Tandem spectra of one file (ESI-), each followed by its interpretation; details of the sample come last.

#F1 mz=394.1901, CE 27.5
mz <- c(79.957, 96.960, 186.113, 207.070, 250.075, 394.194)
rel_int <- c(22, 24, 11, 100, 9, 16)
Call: Candidate ion formulas, none certain: C17H32NO7S- (83% of fragment height). If C17H32NO7S-: assigned ions: 250.075 C9H16NO5S-, 207.070 C8H15O4S-, 186.113 C9H16NO3-, 96.960 HO4S-.

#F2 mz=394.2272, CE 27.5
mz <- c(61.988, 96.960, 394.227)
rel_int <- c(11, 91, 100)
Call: Tentative composition C18H36NO6S-. Class: Organic sulfuric acids and derivatives.
Peak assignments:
  96.960 = HO4S-
  394.227 = C18H36NO6S- (precursor)

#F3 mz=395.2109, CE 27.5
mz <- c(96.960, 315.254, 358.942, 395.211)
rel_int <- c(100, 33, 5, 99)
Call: Ion C18H35O7S-, likely [M-H]- of C18H36O7S; structure open.
Peak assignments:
  96.960 = HO4S-
  315.254 = C18H35O4-
  395.211 = C18H35O7S- (precursor)
Ranked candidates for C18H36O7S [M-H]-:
  0.20 9-hydroxy-10-sulfooxyoctadecanoic acid, CCCCCCCCC(OS(=O)(=O)O)C(O)CCCCCCCC(=O)O
  0.09 10-hydroxy-9-sulfooxyoctadecanoic acid, CCCCCCCCC(O)C(CCCCCCCC(=O)O)OS(=O)(=O)O
  0.09 FA 18:0+2O+SO4, CCCCCCCCC(O)C(O)CCCCCCCC(=O)OS(=O)(=O)O
  0.08 2-sulfoperoxyoctadecanoic acid, CCCCCCCCCCCCCCCCC(OOS(=O)(=O)O)C(=O)O
  0.54 not listed

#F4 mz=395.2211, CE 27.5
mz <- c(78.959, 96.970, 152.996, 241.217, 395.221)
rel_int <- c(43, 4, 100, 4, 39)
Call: Likely the lipid LPA 15:0 (C18H37O7P, [M-H]-).
Peak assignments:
  78.959 = O3P-
  96.970 = H2O4P-
  152.996 = C3H6O5P-
  241.217 = C15H29O2-
  395.221 = C18H36O7P- (precursor)

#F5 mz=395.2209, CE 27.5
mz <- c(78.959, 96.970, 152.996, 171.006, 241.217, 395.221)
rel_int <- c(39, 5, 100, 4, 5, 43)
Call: Likely the lipid LPA 15:0 (C18H37O7P, [M-H]-).
Peak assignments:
  78.959 = O3P-
  96.970 = H2O4P-
  152.996 = C3H6O5P-
  171.006 = C3H8O6P-
  241.217 = C15H29O2-
  395.221 = C18H36O7P- (precursor)

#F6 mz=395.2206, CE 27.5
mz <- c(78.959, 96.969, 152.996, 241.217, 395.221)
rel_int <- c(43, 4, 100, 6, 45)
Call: Likely the lipid LPA 15:0 (C18H37O7P, [M-H]-).
Peak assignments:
  78.959 = O3P-
  96.969 = H2O4P-
  152.996 = C3H6O5P-
  241.217 = C15H29O2-
  395.221 = C18H36O7P- (precursor)

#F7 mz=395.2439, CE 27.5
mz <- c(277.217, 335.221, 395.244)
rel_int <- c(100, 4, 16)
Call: Tentative composition C22H35O6-.
Peak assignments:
  277.217 = C18H29O2-
  395.244 = C22H35O6- (precursor)

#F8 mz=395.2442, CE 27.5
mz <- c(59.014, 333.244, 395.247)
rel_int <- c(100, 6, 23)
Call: Ion C22H35O6-, likely [M-H]- of C22H36O6; structure open.
Peak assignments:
  59.014 = C2H3O2-
  333.244 = C21H33O3-
  395.247 = C22H35O6- (precursor)

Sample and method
Species named by the depositors: Coptis chinensis
Mass spectrometer: Q Exactive
Study: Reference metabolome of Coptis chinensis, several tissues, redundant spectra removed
